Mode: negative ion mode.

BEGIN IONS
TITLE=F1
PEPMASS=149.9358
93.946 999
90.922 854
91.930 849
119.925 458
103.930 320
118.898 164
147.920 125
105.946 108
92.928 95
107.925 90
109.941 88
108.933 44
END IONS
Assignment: Likely inorganic or metal-containing ion. (p = 0.80). Retention 18.2 min. Collision energy 21.5.

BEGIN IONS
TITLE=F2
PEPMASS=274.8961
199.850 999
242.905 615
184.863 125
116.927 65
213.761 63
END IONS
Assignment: Likely inorganic or metal-containing ion. (p = 0.80). Retention 18.2 min. Collision energy 21.5.

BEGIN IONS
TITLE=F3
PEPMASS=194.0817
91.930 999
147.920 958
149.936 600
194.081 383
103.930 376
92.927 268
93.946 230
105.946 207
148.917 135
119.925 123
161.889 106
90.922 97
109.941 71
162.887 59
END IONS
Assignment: Likely inorganic or metal-containing ion. (p = 0.80) The spectrum may be mixed. Retention 18.2 min. Collision energy 21.5.

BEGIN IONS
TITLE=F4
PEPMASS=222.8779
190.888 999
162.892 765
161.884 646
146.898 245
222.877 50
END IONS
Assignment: Likely inorganic or metal-containing ion. (p = 0.80). Retention 18.1 min. Collision energy 21.5.

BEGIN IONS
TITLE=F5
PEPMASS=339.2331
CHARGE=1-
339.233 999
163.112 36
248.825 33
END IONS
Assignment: Ion formula C23H31O2-; adduct and structure open. Retention 18.2 min. Collision energy 21.5.

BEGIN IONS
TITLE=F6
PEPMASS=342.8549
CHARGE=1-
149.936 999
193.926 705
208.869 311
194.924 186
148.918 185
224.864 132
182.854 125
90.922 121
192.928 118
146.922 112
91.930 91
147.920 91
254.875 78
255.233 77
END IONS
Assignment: Likely inorganic or metal-containing ion. (p = 0.80). Retention 18.1 min. Collision energy 21.5.

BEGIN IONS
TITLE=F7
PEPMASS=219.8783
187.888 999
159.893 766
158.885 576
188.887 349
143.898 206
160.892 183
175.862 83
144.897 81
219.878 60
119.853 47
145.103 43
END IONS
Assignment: Likely inorganic or metal-containing ion. (p = 0.80). Retention 18.2 min. Collision energy 21.5.

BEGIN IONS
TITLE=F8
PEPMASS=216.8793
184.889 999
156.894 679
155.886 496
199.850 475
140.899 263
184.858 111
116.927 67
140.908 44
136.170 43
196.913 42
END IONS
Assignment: Likely inorganic or metal-containing ion. (p = 0.80). Retention 18.2 min. Collision energy 21.5.

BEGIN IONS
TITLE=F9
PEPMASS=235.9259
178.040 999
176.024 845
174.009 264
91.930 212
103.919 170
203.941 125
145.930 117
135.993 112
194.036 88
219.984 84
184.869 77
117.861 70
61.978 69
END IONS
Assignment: Likely inorganic or metal-containing ion. This scan alone may not settle the call. (p = 0.78). Retention 18.2 min. Collision energy 21.5.

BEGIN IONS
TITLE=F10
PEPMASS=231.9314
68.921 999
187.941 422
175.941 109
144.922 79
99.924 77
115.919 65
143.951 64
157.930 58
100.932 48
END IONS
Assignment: Likely inorganic or metal-containing ion. This scan alone may not settle the call. (p = 0.78) The spectrum may be mixed. Retention 18.2 min. Collision energy 21.5.

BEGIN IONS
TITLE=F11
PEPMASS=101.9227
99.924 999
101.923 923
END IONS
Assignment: Likely inorganic or metal-containing ion. This scan alone may not settle the call. (p = 0.78) The spectrum may be mixed. Retention 18.2 min. Collision energy 21.5.

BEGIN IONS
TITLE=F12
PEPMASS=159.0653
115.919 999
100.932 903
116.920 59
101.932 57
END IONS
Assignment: Likely inorganic or metal-containing ion. (p = 0.80) The spectrum may be mixed. Retention 18.2 min. Collision energy 21.5.

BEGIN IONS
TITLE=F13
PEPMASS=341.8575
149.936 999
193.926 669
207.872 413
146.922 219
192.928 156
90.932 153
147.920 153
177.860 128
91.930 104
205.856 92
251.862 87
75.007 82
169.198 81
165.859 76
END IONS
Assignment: Likely inorganic or metal-containing ion. (p = 0.80). Retention 18.1 min. Collision energy 21.5.

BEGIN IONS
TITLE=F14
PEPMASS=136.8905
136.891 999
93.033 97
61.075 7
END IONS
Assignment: Likely inorganic or metal-containing ion. This scan alone may not settle the call. (p = 0.78). Retention 18.2 min. Collision energy 21.5.

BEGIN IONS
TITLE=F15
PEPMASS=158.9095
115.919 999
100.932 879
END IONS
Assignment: Likely inorganic or metal-containing ion. (p = 0.80) The spectrum may be mixed. Retention 18.2 min. Collision energy 21.5.

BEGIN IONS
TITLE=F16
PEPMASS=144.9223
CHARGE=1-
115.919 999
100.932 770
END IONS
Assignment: Likely inorganic or metal-containing ion. (p = 0.80). Retention 18.2 min. Collision energy 21.5.

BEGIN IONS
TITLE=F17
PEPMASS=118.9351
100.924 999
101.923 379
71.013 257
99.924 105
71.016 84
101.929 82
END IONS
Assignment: Likely inorganic or metal-containing ion. This scan alone may not settle the call. (p = 0.78) The spectrum may be mixed. Retention 18.2 min. Collision energy 21.5.

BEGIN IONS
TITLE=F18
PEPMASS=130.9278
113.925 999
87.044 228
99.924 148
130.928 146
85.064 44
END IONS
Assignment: Likely inorganic or metal-containing ion. (p = 0.80). Retention 18.1 min. Collision energy 21.5.

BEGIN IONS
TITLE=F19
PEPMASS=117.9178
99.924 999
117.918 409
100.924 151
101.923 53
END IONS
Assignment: Likely inorganic or metal-containing ion. This scan alone may not settle the call. (p = 0.78) The spectrum may be mixed. Retention 18.2 min. Collision energy 21.5.

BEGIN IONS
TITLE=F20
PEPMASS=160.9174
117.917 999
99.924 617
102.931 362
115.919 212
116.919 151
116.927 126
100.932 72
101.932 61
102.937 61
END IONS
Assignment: Likely inorganic or metal-containing ion. (p = 0.80) The spectrum may be mixed. Retention 18.2 min. Collision energy 21.5.

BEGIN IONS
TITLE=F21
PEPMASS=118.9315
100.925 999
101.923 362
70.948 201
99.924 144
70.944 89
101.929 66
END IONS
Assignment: Likely inorganic or metal-containing ion. (p = 0.80) The spectrum may be mixed. Retention 18.2 min. Collision energy 21.5.

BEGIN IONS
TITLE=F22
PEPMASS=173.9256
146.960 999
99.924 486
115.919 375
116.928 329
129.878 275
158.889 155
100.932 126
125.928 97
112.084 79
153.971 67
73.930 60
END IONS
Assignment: Likely inorganic or metal-containing ion. (p = 0.80). Retention 18.1 min. Collision energy 21.5.

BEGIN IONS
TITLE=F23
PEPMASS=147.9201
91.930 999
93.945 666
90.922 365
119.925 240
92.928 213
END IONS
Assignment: Likely inorganic or metal-containing ion. (p = 0.80). Retention 18.1 min. Collision energy 21.5.

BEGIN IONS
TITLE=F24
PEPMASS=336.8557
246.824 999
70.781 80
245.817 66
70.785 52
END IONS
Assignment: Likely inorganic or metal-containing ion. This scan alone may not settle the call. (p = 0.78). Retention 18.2 min. Collision energy 21.5.

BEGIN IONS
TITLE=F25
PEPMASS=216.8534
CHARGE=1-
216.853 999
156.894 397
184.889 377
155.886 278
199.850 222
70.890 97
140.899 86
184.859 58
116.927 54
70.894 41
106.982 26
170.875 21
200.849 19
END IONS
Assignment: Likely inorganic or metal-containing ion. (p = 0.80) The spectrum may be mixed. Retention 18.2 min. Collision energy 21.5.

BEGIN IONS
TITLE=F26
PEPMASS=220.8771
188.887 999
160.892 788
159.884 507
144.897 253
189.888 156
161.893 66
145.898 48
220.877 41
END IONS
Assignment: Likely inorganic or metal-containing ion. (p = 0.80). Retention 18.2 min. Collision energy 21.5.

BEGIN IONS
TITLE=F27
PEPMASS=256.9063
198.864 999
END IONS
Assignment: Likely inorganic or metal-containing ion. This scan alone may not settle the call. (p = 0.78). Retention 18.2 min. Collision energy 21.5.

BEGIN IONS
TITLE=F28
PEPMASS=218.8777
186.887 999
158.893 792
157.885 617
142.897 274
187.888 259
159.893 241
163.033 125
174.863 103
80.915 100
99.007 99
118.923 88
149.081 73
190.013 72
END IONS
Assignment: Likely inorganic or metal-containing ion. (p = 0.80). Retention 18.2 min. Collision energy 21.5.

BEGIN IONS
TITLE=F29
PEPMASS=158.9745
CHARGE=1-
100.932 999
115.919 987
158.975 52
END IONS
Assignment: Likely inorganic or metal-containing ion. (p = 0.80). Retention 18.2 min. Collision energy 21.5.

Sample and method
Organism or sample type: Solanum lycopersicum
Acquired on: Thermo Q Exactive Plus Orbitrap
Study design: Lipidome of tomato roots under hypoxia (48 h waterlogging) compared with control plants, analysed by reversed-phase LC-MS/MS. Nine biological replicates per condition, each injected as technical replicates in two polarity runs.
Strain: Moneymaker
Extract: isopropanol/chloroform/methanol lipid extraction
Treatment: control (no waterlogging)
Method: C30 reversed phase, negative mode
Material: roots
Title: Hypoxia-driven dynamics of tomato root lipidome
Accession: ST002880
